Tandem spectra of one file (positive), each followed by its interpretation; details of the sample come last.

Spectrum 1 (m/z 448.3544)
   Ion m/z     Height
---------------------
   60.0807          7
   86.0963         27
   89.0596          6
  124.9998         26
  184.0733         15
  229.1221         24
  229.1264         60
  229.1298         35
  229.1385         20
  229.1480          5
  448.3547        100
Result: Fragments with one fitting formula: 89.0596 C4H9O2+, 86.0963 C5H12N+, 60.0807 C3H10N+. Energy setting: 30.

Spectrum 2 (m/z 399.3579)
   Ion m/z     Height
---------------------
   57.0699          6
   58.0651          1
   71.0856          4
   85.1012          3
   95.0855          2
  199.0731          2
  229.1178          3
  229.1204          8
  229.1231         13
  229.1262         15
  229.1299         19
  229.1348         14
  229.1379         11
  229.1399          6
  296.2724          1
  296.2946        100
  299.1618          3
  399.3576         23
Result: Likely pendecamaine, CCCCCCCCCCCCCCCC(=O)NCCC[N+](C)(C)CC(=O)[O-] or a close isomer (C23H46N2O3, [M+H]+). Likely class: Carboxylic acids and derivatives. Energy setting: 30.
Assigned peaks: 399.3576 = precursor; 296.2946 = C19H38NO+; 57.0699 = C4H9+
Candidates for C23H46N2O3 [M+H]+, with the chance of each: pendecamaine, CCCCCCCCCCCCCCCC(=O)NCCC[N+](C)(C)CC(=O)[O-]: 0.74; other: 0.26

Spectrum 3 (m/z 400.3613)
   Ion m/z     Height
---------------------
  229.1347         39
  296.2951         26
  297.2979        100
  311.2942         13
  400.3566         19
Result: The ion is C23H47N2O3+. The selected precursor is its M+1 isotope peak. Energy setting: 30.

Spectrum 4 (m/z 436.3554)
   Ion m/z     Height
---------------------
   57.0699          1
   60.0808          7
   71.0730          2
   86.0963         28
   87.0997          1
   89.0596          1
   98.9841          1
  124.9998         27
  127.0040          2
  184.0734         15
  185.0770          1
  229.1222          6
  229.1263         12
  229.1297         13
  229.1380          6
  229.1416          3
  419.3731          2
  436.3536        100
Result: Tentatively 2-[hydroxy(octadecoxy)phosphoryl]oxyethyl-trimethylazanium, CCCCCCCCCCCCCCCCCCOP(=O)([O-])OCC[N+](C)(C)C or a related isomer (C23H50NO4P, [M+H]+). Likely class: Organonitrogen compounds. Energy setting: 30.
Assigned peaks: 436.3536 = precursor; 184.0734 = C5H15NO4P+; 124.9998 = C2H6O4P+; 98.9841 = H4O4P+; 86.0963 = C5H12N+; 60.0808 = C3H10N+
Candidates, with the chance of each: 2-[hydroxy(octadecoxy)phosphoryl]oxyethyl-trimethylazanium, CCCCCCCCCCCCCCCCCCOP(=O)([O-])OCC[N+](C)(C)C as [M+H]+: 0.65; CCCCCCCCCCCCCCCCC(C)OP(=O)(O)OCC[N+](C)(C)C as [M+H]+: 0.03; other: 0.32

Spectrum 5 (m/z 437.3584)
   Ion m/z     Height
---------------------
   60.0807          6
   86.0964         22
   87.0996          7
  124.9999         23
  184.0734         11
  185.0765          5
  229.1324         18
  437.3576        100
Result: Tentatively 2-[hydroxy(octadecoxy)phosphoryl]oxyethyl-trimethylazanium, CCCCCCCCCCCCCCCCCCOP(=O)([O-])OCC[N+](C)(C)C or a related isomer (C23H50NO4P, [M+H]+). Likely class: Organonitrogen compounds. The selected precursor is its M+1 isotope peak. Energy setting: 30.

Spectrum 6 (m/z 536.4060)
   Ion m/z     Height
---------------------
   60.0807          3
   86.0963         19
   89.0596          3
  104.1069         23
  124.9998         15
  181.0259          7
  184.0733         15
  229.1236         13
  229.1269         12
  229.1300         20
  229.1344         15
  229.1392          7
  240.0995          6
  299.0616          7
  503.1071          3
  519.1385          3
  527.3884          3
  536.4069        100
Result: Likely the lipid LPC O-20:1 (C28H58NO6P, [M+H]+). Energy setting: 30.
Assigned peaks: 536.4069 = precursor; 240.0995 = C8H19NO5P+; 184.0733 = C5H15NO4P+; 181.0259 = C5H10O5P+; 124.9998 = C2H6O4P+; 104.1069 = C5H14NO+; 86.0963 = C5H12N+; 60.0807 = C3H10N+

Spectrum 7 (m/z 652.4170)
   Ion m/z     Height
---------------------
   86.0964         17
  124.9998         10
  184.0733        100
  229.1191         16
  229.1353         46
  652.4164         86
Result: Tentatively the lipid PC 24:1;O2 (C32H63NO10P, [M]+). Energy setting: 30.
Assigned peaks: 652.4164 = precursor; 184.0733 = C5H15NO4P+; 124.9998 = C2H6O4P+; 86.0964 = C5H12N+

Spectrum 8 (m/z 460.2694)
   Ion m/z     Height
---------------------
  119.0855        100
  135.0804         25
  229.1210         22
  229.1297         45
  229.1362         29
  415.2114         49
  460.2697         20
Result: Ion formula probably C26H38NO6+. Energy setting: 30.
Assigned peaks: 460.2697 = precursor; 415.2114 = C24H31O6+ loss of C2H7N; 135.0804 = C9H11O+; 119.0855 = C9H11+
